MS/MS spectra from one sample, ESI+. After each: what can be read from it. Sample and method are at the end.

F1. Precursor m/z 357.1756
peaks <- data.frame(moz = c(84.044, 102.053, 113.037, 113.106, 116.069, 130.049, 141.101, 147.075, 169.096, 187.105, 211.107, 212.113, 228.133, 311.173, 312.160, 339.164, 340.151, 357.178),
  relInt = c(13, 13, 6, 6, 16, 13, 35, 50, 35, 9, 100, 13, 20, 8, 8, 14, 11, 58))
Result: Precursor loses H2O to 339.164, C5H7NO3 to 228.133. By mass alone: 130.049 C5H8NO3+, 116.069 C5H10NO2+, 113.106 C6H13N2+, 84.044 C4H6NO+. Formula candidates: C15H25N4O6+ (score 0.49, explains 84%). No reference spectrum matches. RT 2.1 min.

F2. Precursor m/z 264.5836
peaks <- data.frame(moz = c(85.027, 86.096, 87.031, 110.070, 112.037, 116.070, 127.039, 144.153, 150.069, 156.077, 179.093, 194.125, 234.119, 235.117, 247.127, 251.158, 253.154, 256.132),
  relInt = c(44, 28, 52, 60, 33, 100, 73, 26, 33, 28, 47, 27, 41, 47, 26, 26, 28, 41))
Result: No confident formula. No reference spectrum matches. RT 2.2 min.

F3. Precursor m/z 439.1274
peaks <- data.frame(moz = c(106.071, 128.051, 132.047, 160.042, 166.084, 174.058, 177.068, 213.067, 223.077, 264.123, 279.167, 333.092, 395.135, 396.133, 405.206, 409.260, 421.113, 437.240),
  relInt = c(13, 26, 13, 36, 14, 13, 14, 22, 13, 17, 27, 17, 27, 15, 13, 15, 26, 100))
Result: Precursor loses H2O to 421.113, CO2 to 395.135. No confident formula. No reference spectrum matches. RT 3.0 min.

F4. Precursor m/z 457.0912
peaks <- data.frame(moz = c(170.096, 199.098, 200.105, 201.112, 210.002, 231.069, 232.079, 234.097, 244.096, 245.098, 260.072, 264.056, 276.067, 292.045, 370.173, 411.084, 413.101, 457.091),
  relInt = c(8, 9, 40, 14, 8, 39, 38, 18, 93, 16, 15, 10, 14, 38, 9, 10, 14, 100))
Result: Precursor loses CH2O2 to 411.084. Formula candidates: C18H21N2O10S+ (score 0.62, explains 90%). The first would be C18H20N2O10S as [M+H]+. Assuming C18H21N2O10S+: peaks explained: 413.101 C17H21N2O8S+, 411.084 C17H19N2O8S+, 260.072 C14H14NO2S+, 244.096 C14H14NO3+, 234.097 C9H16NO6+, 231.069 C6H15O9+, 200.105 C13H14NO+, 170.096 C12H12N+. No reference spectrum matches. RT 3.2 min.

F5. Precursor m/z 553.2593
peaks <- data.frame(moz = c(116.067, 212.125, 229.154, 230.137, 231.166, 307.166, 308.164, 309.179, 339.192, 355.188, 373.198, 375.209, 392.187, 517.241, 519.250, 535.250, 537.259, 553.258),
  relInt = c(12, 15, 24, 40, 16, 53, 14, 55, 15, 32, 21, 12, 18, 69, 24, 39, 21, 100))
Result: Ion formula probably C23H41N2O13+. RT 2.3 min.

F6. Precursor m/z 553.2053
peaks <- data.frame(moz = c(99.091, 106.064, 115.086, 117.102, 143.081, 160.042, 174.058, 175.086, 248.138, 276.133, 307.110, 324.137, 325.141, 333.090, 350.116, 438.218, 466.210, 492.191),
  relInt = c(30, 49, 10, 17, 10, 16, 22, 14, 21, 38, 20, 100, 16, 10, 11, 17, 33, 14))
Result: By mass alone: 117.102 C5H13N2O+, 115.086 C5H11N2O+, 106.064 C7H8N+, 99.091 C5H11N2+. No confident formula. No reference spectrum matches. RT 2.8 min.

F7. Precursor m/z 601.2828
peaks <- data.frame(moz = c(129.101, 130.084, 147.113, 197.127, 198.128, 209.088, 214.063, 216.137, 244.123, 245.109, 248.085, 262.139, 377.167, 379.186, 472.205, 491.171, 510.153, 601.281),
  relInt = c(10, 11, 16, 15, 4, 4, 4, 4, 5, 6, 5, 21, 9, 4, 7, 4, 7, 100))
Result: No confident formula. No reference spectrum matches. RT 2.1 min.

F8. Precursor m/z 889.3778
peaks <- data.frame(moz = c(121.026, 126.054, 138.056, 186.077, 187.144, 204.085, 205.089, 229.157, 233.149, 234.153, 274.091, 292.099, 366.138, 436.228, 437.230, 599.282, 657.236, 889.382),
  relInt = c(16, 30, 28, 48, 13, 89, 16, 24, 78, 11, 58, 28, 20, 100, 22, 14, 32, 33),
  annotation = c(NA, "C6H8NO2+", NA, "C11H10N2O+•", "C9H19N2O2+", "C8H14NO5+", NA, "C16H21O+", "C10H21N2O4+", NA, "C11H16NO7+", "C11H18NO8+", "C14H24NO10+", NA, NA, NA, NA, NA))
Result: Ion formula probably C35H61N4O22+. RT 2.1 min.

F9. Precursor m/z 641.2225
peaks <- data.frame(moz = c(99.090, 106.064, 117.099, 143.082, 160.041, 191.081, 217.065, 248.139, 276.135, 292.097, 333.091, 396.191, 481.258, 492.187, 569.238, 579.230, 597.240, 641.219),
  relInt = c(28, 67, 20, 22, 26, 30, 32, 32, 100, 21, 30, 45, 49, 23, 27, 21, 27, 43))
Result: By mass alone: 106.064 C7H8N+. No confident formula. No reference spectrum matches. RT 2.8 min.

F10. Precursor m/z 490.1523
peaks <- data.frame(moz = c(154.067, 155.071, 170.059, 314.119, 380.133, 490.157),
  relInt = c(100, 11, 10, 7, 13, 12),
  annotation = c("C8H12NS+", NA, "C11H8NO+", "C18H20NO2S+", NA, NA))
Result: C24H28NO8S+; most likely C24H27NO8S as [M+H]+. No structure assigned. RT 3.1 min.
Chance of each structure for C24H27NO8S [M+H]+: 0.26 4-Hydroxy duloxetine glucuronide, CNCCC(Oc1ccc(OC2OC(C(=O)O)C(O)C(O)C2O)c2ccccc12)c1cccs1; 0.19 CNCCC(Oc1cccc2c(OC3OC(C(=O)O)C(O)C(O)C3O)cccc12)c1cccs1; 0.11 CNCCC(Oc1cccc2cc(OC3OC(C(=O)O)C(O)C(O)C3O)ccc12)c1cccs1; 0.44 other

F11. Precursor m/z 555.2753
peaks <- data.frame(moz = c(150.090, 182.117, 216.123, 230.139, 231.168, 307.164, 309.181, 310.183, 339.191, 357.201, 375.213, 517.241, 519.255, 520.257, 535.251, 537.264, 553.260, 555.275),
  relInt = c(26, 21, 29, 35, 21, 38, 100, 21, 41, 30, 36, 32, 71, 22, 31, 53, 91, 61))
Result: Precursor loses H2O to 537.264, C12H20O10 to 231.168. No confident formula. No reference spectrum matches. RT 2.3 min.

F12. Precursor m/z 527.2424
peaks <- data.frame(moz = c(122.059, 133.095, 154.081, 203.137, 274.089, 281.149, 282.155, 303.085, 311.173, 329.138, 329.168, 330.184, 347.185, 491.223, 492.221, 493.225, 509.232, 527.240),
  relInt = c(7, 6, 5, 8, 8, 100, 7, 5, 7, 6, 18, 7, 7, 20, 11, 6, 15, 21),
  annotation = c("C7H8NO+", NA, NA, "C9H19N2O3+", "C11H16NO7+", "C14H21N2O4+", NA, NA, NA, NA, "C15H25N2O6+", NA, "C20H27O5+", "C21H35N2O11+", NA, NA, "C21H37N2O12+", "precursor"))
Result: C21H39N2O13+; most likely C21H38N2O13 as [M+H]+. No structure assigned. This scan alone may not settle the call. RT 1.9 min.

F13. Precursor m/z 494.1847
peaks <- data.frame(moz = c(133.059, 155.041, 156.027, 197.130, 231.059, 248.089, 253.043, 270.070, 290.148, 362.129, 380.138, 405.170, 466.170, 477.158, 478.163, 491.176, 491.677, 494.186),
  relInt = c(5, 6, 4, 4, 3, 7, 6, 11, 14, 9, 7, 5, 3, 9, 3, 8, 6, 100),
  annotation = c("C4H9N2O3+", NA, NA, "C15H17+", NA, NA, NA, NA, NA, NA, NA, "C17H26N4NaO6+", NA, "C19H26N4NaO9+", NA, NA, NA, "precursor"))
Result: C19H29N5NaO9+; most likely C19H29N5O9 as [M+Na]+. No structure assigned. Another ion of the same compound would help confirm this. RT 2.2 min.

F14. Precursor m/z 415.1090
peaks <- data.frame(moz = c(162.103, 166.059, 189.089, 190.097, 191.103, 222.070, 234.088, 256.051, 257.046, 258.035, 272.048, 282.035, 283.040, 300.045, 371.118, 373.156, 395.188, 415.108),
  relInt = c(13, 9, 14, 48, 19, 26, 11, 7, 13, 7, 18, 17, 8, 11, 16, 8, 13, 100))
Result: Precursor loses CO2 to 371.118. Formula candidates: C15H19N4O10+ (score 0.19, explains 88%). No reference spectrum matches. RT 2.3 min.

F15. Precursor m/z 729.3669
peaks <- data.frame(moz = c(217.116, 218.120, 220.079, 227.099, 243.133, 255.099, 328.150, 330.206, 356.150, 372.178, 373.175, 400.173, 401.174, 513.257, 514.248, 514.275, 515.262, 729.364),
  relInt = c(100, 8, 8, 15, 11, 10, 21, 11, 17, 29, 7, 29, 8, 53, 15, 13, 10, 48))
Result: No confident formula. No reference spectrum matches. RT 3.3 min.

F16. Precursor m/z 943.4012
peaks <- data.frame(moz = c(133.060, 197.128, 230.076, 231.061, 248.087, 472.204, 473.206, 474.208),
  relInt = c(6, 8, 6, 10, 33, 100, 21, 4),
  annotation = c("C4H9N2O3+", "C10H17N2O2+", NA, NA, NA, NA, NA, NA))
Result: C38H59N10O18+; most likely C19H29N5O9 as [2M+H]+. No structure assigned. Another ion of the same compound would help confirm this. RT 2.2 min.

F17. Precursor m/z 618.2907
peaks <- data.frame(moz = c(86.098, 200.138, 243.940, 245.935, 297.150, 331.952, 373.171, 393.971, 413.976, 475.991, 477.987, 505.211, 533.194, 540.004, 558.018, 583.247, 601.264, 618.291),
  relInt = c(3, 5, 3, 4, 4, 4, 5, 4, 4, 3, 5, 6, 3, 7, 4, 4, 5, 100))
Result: Precursor loses H2O + NH3 to 583.247. No confident formula. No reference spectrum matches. RT 2.4 min.

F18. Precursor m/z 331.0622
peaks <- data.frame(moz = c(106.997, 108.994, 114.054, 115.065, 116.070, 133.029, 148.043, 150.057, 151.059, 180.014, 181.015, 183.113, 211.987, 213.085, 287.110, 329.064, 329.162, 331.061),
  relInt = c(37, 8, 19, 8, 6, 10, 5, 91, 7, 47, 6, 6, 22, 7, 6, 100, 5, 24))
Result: By mass alone: 116.070 C5H10NO2+, 114.054 C5H8NO2+. No confident formula. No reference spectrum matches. RT 1.9 min.

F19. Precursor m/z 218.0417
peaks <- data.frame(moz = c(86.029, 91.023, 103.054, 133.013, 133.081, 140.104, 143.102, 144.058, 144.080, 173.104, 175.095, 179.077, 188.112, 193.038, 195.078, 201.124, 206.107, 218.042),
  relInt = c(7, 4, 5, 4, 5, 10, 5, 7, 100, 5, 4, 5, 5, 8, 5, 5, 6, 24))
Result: Ion formula C9H9NNaO4+; adduct and structure open. Another ion of the same compound would help confirm this. Some main peaks are unassigned, so the spectrum may be mixed. RT 2.3 min.

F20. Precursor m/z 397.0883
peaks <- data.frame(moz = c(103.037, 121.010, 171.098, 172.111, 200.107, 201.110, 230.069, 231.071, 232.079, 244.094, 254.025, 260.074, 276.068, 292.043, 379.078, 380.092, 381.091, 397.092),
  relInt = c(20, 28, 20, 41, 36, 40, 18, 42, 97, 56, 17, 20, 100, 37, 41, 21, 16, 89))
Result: By mass alone: 172.111 C12H14N+, 103.037 C4H7O3+. Formula candidates: C17H21N2O5S2+ (score 0.26, explains 88%). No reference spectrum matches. RT 2.8 min.

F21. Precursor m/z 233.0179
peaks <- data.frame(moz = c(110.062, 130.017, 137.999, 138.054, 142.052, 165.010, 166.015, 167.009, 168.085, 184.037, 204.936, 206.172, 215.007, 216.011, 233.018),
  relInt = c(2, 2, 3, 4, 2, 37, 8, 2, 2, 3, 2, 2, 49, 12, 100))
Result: Precursor loses H2O to 215.007. Formula candidates: C11H6FN2OS+ (score 0.34, explains 45%). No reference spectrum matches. RT 2.9 min.

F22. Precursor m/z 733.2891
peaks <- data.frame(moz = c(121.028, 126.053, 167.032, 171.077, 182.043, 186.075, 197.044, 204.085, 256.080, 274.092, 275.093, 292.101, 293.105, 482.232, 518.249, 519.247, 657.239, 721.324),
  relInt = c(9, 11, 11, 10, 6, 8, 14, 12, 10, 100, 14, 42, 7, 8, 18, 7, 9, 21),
  annotation = c("C7H5O2+", "C6H8NO2+", "C8H7O4+", NA, "C8H8NO4+", "C8H12NO4+", "C9H9O5+", "C8H14NO5+", "C11H14NO6+", "C11H16NO7+", NA, "C11H18NO8+", NA, NA, NA, NA, NA, NA))
Result: Ion formula probably C28H49N2O20+. RT 2.0 min.

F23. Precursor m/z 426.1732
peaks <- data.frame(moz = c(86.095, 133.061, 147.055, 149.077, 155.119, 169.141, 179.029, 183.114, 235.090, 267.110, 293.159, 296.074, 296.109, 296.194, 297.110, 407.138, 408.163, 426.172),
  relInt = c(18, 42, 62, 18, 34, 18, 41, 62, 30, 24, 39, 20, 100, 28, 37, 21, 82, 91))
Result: By mass alone: 86.095 C5H12N+. No confident formula. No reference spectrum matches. RT 2.4 min.

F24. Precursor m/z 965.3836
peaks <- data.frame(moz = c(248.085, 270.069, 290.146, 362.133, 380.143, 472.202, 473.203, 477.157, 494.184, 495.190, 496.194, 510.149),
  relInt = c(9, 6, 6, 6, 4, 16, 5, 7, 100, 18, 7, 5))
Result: C38H58N10NaO18+; most likely C19H29N5O9 as [2M+Na]+. No structure assigned. Another ion of the same compound would help confirm this. RT 2.2 min.

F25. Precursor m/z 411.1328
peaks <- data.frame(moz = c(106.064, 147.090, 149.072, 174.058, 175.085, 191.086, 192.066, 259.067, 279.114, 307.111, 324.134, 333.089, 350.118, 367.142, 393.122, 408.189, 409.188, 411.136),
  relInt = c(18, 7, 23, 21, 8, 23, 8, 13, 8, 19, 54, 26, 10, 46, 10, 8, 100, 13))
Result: Precursor loses CO2 to 367.142. By mass alone: 106.064 C7H8N+. No confident formula. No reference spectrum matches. RT 2.7 min.

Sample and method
Species: Homo sapiens
Mass spectrometer: maXis
Study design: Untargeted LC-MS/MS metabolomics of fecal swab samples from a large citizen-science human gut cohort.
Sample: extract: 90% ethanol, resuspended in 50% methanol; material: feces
Dataset: AmericanGut3K dataset
MassIVE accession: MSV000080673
